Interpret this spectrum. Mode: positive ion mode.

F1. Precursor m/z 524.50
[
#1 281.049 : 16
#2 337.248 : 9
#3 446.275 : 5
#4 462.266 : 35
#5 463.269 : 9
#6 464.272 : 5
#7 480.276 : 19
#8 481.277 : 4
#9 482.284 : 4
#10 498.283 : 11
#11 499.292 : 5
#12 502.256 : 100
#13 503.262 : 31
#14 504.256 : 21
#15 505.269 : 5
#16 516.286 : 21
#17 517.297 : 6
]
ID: Reads as siloxane background ion. This scan alone may not settle the call. (p = 0.93). Eluted at 11.7 min.

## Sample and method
Source: Homo sapiens
Instrument: TripleTOF 5600+
Method: SWATH positive mode
Clinical group: NASH without carcinoma
Material: serum
Project: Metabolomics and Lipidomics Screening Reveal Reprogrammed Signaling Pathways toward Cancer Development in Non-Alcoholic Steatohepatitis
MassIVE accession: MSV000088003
